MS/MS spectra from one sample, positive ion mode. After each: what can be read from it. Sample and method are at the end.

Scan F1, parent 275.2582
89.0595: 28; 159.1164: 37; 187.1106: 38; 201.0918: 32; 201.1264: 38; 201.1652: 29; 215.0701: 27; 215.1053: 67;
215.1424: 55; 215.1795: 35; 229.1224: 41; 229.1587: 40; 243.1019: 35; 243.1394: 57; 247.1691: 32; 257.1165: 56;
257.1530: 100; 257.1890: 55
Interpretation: Low-mass fragments fit 89.0595 C4H9O2+. Possible markers: 89.0595 (polyethylene glycol unit). Observed at 0.9 min.

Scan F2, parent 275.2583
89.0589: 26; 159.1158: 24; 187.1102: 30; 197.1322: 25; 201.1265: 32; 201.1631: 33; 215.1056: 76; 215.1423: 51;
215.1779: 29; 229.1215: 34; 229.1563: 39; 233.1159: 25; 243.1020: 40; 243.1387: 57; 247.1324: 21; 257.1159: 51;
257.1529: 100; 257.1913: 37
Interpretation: Low-mass fragments fit 89.0589 C4H9O2+. Possible markers: 89.0589 (polyethylene glycol unit). Observed at 0.9 min.

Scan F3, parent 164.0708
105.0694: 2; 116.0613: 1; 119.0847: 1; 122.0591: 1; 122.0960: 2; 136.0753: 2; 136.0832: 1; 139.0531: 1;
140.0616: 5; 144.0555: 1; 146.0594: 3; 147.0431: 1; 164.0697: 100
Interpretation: Tentative composition C9H10NO2+. Observed at 1.0 min.

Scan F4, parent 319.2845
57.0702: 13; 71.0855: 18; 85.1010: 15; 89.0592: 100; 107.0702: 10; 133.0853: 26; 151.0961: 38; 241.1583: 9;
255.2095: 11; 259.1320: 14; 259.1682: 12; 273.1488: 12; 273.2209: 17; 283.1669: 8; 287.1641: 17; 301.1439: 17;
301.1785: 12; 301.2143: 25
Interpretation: Likely Triethylene Glycol Monododecyl Ether, CCCCCCCCCCCCOCCOCCOCCO or a close isomer (C18H38O4, [M+H]+). Likely class: Organooxygen compounds. (p = 0.71). Observed at 1.0 min.
Annotated peaks: 151.0961 C6H15O4+ loss of C12H24; 107.0702 C4H11O3+; 85.1010 C6H13+; 71.0855 C5H11+; 57.0702 C4H9+
Candidates for C18H38O4 [M+H]+, with the chance of each: Triethylene Glycol Monododecyl Ether, CCCCCCCCCCCCOCCOCCOCCO 0.29; not listed 0.71

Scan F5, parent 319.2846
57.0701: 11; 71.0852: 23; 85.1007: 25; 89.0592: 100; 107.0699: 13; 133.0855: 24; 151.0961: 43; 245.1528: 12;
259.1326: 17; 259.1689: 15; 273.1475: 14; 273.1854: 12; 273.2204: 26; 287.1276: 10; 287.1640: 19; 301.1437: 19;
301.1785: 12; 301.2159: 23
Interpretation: Likely Triethylene Glycol Monododecyl Ether, CCCCCCCCCCCCOCCOCCOCCO or a close isomer (C18H38O4, [M+H]+). Likely class: Organooxygen compounds. (p = 0.71). Observed at 1.0 min.
Annotated peaks: 151.0961 C6H15O4+ loss of C12H24; 107.0699 C4H11O3+; 85.1007 C6H13+; 71.0852 C5H11+; 57.0701 C4H9+
Candidates for C18H38O4 [M+H]+, with the chance of each: Triethylene Glycol Monododecyl Ether, CCCCCCCCCCCCOCCOCCOCCO 0.29; not listed 0.71

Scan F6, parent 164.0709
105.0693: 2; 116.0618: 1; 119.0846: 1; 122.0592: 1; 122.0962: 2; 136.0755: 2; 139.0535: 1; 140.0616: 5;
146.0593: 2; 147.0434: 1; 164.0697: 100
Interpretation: Tentative composition C9H10NO2+. Observed at 1.0 min.

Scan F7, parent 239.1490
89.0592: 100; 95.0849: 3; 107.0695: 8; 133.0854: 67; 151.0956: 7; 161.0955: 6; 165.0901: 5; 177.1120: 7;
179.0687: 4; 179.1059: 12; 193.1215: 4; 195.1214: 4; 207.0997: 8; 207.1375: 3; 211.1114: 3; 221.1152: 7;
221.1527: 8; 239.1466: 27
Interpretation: [M+H]+ of C10H22O6; best candidate, uncertain: pentaethylene glycol, OCCOCCOCCOCCOCCO. Likely class: Organooxygen compounds. (p = 0.58). Observed at 1.1 min.
Annotated peaks: 239.1466 C10H23O6+ precursor; 177.1120 C8H17O4+ loss of C2H6O2; 151.0956 C6H15O4+ loss of C4H8O2; 107.0695 C4H11O3+ loss of C6H12O3; 89.0592 C4H9O2+ loss of C6H14O4
Candidates for C10H22O6 [M+H]+, with the chance of each: pentaethylene glycol, OCCOCCOCCOCCOCCO 0.58; not listed 0.42

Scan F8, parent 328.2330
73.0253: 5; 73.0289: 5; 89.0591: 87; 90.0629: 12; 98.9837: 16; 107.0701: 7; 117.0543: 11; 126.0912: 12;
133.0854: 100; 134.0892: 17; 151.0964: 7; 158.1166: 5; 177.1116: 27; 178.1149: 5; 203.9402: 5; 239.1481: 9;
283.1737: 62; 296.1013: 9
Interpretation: [M+NH4]+ of C14H30O7; best candidate, uncertain: CCOCCOCCOCCOCCOCCOCCO. Likely class: Organooxygen compounds. (p = 0.60). Observed at 1.1 min.
Annotated peaks: 283.1737 C12H27O7+ loss of C2H7N; 239.1481 C10H23O6+ loss of C4H11NO; 177.1116 C8H17O4+ loss of C6H17NO3; 158.1166 C8H16NO2+ loss of C6H18O5; 151.0964 C6H15O4+ loss of C8H19NO3; 117.0543 C5H9O3+; 107.0701 C4H11O3+; 89.0591 C4H9O2+; 73.0289 C3H5O2+
Candidates for C14H30O7 [M+NH4]+, with the chance of each: CCOCCOCCOCCOCCOCCOCCO 0.60; not listed 0.40

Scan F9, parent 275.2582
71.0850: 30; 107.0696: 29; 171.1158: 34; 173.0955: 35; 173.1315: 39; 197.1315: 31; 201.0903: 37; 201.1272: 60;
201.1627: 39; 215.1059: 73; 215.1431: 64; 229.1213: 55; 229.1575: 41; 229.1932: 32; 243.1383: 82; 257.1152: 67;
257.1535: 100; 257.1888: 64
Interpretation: Low-mass fragments fit 107.0696 C4H11O3+, 71.0850 C5H11+. Observed at 1.2 min.

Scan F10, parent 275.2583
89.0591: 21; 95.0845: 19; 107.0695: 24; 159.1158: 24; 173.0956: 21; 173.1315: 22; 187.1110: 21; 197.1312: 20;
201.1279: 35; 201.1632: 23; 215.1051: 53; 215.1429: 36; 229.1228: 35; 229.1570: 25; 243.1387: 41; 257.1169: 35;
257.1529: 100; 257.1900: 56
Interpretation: Tentative composition C16H35O3+. The call may need more than this one scan. Observed at 1.3 min.

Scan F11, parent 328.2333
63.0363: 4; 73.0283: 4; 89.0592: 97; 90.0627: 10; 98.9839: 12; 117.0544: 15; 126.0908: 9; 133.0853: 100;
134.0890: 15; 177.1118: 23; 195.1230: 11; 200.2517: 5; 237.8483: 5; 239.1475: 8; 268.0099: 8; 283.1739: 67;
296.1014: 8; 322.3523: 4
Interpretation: [M+NH4]+ of C14H30O7; best candidate, uncertain: CCOCCOCCOCCOCCOCCOCCO. Likely class: Organooxygen compounds. (p = 0.60). Observed at 1.3 min.
Annotated peaks: 283.1739 C12H27O7+ loss of C2H7N; 239.1475 C10H23O6+ loss of C4H11NO; 177.1118 C8H17O4+ loss of C6H17NO3; 117.0544 C5H9O3+; 89.0592 C4H9O2+; 73.0283 C3H5O2+
Candidates for C14H30O7 [M+NH4]+, with the chance of each: CCOCCOCCOCCOCCOCCOCCO 0.60; not listed 0.40

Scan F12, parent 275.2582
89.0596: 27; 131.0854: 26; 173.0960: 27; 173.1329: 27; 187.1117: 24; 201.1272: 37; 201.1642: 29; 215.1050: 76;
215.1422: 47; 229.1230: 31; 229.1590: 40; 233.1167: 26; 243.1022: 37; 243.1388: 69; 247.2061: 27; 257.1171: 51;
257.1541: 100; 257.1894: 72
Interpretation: Low-mass fragments fit 89.0596 C4H9O2+. Possible markers: 89.0596 (polyethylene glycol unit). Observed at 1.4 min.

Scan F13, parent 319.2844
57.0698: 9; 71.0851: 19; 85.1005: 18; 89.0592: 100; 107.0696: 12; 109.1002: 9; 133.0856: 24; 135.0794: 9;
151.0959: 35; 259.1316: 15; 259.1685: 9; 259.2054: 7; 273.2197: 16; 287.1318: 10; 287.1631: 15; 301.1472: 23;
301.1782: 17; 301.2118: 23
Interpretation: Likely Triethylene Glycol Monododecyl Ether, CCCCCCCCCCCCOCCOCCOCCO or a close isomer (C18H38O4, [M+H]+). Likely class: Organooxygen compounds. (p = 0.72). Observed at 1.5 min.
Annotated peaks: 151.0959 C6H15O4+ loss of C12H24; 109.1002 C8H13+; 107.0696 C4H11O3+; 85.1005 C6H13+; 71.0851 C5H11+; 57.0698 C4H9+
Candidates for C18H38O4 [M+H]+, with the chance of each: Triethylene Glycol Monododecyl Ether, CCCCCCCCCCCCOCCOCCOCCO 0.29; not listed 0.71

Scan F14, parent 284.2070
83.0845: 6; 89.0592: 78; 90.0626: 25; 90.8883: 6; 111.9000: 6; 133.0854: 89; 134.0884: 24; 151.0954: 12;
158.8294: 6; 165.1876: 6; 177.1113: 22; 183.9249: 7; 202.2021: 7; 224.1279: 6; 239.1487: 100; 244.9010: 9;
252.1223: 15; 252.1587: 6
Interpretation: Likely formula C12H26O6 ([M+NH4]+, ion C12H30NO6+). A better scan would help confirm this. (p = 0.81). Observed at 1.5 min.
Annotated peaks: 239.1487 C10H23O6+ loss of C2H7N; 151.0954 C6H15O4+ loss of C6H15NO2; 89.0592 C4H9O2+ loss of C8H21NO4; 83.0845 C6H11+

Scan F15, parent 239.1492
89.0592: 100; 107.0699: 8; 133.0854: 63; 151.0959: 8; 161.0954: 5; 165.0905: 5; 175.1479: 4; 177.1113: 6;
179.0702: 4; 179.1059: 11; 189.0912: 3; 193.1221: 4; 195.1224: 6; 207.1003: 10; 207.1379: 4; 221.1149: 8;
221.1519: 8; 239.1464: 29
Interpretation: [M+H]+ of C10H22O6; best candidate, uncertain: pentaethylene glycol, OCCOCCOCCOCCOCCO. Likely class: Organooxygen compounds. (p = 0.58). Observed at 1.5 min.
Annotated peaks: 239.1464 C10H23O6+ precursor; 195.1224 C8H19O5+ loss of C2H4O; 177.1113 C8H17O4+ loss of C2H6O2; 151.0959 C6H15O4+ loss of C4H8O2; 107.0699 C4H11O3+ loss of C6H12O3; 89.0592 C4H9O2+ loss of C6H14O4
Candidates for C10H22O6 [M+H]+, with the chance of each: pentaethylene glycol, OCCOCCOCCOCCOCCO 0.58; not listed 0.42

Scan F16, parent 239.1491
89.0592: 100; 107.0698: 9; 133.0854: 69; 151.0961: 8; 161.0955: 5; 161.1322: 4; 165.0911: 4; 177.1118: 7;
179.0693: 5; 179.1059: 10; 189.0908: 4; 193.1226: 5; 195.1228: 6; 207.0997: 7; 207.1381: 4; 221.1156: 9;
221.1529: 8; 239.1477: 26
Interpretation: [M+H]+ of C10H22O6; best candidate, uncertain: pentaethylene glycol, OCCOCCOCCOCCOCCO. Likely class: Organooxygen compounds. (p = 0.58). Observed at 1.5 min.
Annotated peaks: 239.1477 C10H23O6+ precursor; 195.1228 C8H19O5+ loss of C2H4O; 177.1118 C8H17O4+ loss of C2H6O2; 151.0961 C6H15O4+ loss of C4H8O2; 107.0698 C4H11O3+ loss of C6H12O3; 89.0592 C4H9O2+ loss of C6H14O4
Candidates for C10H22O6 [M+H]+, with the chance of each: pentaethylene glycol, OCCOCCOCCOCCOCCO 0.58; not listed 0.42

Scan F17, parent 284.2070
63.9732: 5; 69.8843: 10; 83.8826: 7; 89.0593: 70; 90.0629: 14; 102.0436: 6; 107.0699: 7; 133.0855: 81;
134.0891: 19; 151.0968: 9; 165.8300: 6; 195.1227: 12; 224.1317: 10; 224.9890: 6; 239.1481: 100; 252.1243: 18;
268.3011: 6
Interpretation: Likely formula C12H26O6 ([M+NH4]+, ion C12H30NO6+). A better scan would help confirm this. (p = 0.81). Observed at 1.5 min.
Annotated peaks: 239.1481 C10H23O6+ loss of C2H7N; 195.1227 C8H19O5+ loss of C4H11NO; 151.0968 C6H15O4+ loss of C6H15NO2; 107.0699 C4H11O3+ loss of C8H19NO3; 89.0593 C4H9O2+ loss of C8H21NO4

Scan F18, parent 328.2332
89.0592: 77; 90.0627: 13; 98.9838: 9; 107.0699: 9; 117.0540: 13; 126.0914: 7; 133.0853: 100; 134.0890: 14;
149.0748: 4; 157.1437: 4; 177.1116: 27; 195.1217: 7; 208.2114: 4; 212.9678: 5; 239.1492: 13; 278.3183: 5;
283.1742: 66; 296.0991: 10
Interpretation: [M+NH4]+ of C14H30O7; best candidate, uncertain: CCOCCOCCOCCOCCOCCOCCO. Likely class: Organooxygen compounds. (p = 0.60). Observed at 1.5 min.
Annotated peaks: 283.1742 C12H27O7+ loss of C2H7N; 195.1217 C8H19O5+ loss of C6H15NO2; 177.1116 C8H17O4+ loss of C6H17NO3; 117.0540 C5H9O3+; 107.0699 C4H11O3+; 89.0592 C4H9O2+
Candidates for C14H30O7 [M+NH4]+, with the chance of each: CCOCCOCCOCCOCCOCCOCCO 0.60; not listed 0.40

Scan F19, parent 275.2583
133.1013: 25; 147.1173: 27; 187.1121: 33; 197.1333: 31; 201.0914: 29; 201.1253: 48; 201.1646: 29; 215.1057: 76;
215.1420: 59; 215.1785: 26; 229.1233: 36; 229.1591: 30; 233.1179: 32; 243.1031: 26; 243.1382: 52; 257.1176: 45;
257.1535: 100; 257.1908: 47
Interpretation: Tentative composition C16H35O3+. The call may need more than this one scan. Observed at 1.6 min.

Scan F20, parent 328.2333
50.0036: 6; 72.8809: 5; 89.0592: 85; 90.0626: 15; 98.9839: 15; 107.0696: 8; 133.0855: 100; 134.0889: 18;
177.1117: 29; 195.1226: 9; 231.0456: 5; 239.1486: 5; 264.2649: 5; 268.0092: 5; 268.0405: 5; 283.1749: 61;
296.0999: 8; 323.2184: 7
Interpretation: [M+NH4]+ of C14H30O7; best candidate, uncertain: CCOCCOCCOCCOCCOCCOCCO. Likely class: Organooxygen compounds. (p = 0.60). Observed at 1.6 min.
Annotated peaks: 283.1749 C12H27O7+ loss of C2H7N; 239.1486 C10H23O6+ loss of C4H11NO; 195.1226 C8H19O5+ loss of C6H15NO2; 177.1117 C8H17O4+ loss of C6H17NO3; 107.0696 C4H11O3+; 89.0592 C4H9O2+
Candidates for C14H30O7 [M+NH4]+, with the chance of each: CCOCCOCCOCCOCCOCCOCCO 0.60; not listed 0.40

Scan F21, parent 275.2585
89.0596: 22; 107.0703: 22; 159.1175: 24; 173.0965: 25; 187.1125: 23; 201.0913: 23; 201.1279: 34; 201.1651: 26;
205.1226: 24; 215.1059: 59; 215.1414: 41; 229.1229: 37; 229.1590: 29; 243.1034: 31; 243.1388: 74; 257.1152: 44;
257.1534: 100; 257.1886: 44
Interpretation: Low-mass fragments fit 107.0703 C4H11O3+, 89.0596 C4H9O2+. Possible markers: 89.0596 (polyethylene glycol unit). Observed at 1.6 min.

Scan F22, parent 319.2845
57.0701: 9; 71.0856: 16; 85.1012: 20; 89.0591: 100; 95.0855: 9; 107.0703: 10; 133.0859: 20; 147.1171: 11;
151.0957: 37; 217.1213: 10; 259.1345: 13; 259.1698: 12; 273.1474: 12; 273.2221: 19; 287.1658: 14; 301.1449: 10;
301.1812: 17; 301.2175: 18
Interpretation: Likely Triethylene Glycol Monododecyl Ether, CCCCCCCCCCCCOCCOCCOCCO or a close isomer (C18H38O4, [M+H]+). Likely class: Organooxygen compounds. (p = 0.71). Observed at 1.6 min.
Annotated peaks: 151.0957 C6H15O4+ loss of C12H24; 147.1171 C11H15+ loss of C7H24O4; 107.0703 C4H11O3+; 95.0855 C7H11+; 85.1012 C6H13+; 71.0856 C5H11+; 57.0701 C4H9+
Candidates for C18H38O4 [M+H]+, with the chance of each: Triethylene Glycol Monododecyl Ether, CCCCCCCCCCCCOCCOCCOCCO 0.29; not listed 0.71

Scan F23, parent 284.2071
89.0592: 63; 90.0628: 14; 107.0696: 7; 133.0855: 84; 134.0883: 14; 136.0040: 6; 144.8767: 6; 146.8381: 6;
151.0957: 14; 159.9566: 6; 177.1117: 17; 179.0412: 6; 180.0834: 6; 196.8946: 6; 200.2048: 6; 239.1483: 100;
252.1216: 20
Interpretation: Tentative composition C12H30NO6+. A better scan would help confirm this. (p = 0.75). Observed at 1.7 min.
Annotated peaks: 239.1483 C10H23O6+ loss of C2H7N; 151.0957 C6H15O4+ loss of C6H15NO2; 107.0696 C4H11O3+ loss of C8H19NO3; 89.0592 C4H9O2+ loss of C8H21NO4

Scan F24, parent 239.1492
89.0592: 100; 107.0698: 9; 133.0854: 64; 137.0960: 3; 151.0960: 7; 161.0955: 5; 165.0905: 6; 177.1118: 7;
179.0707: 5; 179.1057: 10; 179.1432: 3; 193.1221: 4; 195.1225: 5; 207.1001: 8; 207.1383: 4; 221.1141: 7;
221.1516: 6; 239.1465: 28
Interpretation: [M+H]+ of C10H22O6; best candidate, uncertain: pentaethylene glycol, OCCOCCOCCOCCOCCO. Likely class: Organooxygen compounds. (p = 0.58). Observed at 1.7 min.
Annotated peaks: 239.1465 C10H23O6+ precursor; 195.1225 C8H19O5+ loss of C2H4O; 177.1118 C8H17O4+ loss of C2H6O2; 151.0960 C6H15O4+ loss of C4H8O2; 107.0698 C4H11O3+ loss of C6H12O3; 89.0592 C4H9O2+ loss of C6H14O4
Candidates for C10H22O6 [M+H]+, with the chance of each: pentaethylene glycol, OCCOCCOCCOCCOCCO 0.58; not listed 0.42

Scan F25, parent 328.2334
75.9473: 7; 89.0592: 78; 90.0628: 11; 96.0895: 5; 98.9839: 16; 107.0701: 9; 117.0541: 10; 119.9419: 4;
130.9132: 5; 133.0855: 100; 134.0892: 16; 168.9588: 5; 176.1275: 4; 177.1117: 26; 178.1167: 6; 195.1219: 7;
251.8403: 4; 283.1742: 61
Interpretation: [M+NH4]+ of C14H30O7; best candidate, uncertain: CCOCCOCCOCCOCCOCCOCCO. Likely class: Organooxygen compounds. (p = 0.59). Observed at 1.8 min.
Annotated peaks: 283.1742 C12H27O7+ loss of C2H7N; 195.1219 C8H19O5+ loss of C6H15NO2; 177.1117 C8H17O4+ loss of C6H17NO3; 176.1275 C8H18NO3+ loss of C6H16O4; 117.0541 C5H9O3+; 107.0701 C4H11O3+; 89.0592 C4H9O2+
Candidates for C14H30O7 [M+NH4]+, with the chance of each: CCOCCOCCOCCOCCOCCOCCO 0.59; not listed 0.41

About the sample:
Acquired on: LTQ Orbitrap Elite
Study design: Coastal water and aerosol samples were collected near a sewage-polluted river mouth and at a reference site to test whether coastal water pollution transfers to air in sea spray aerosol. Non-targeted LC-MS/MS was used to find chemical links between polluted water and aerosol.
Run details: run type: pooled QC
Study: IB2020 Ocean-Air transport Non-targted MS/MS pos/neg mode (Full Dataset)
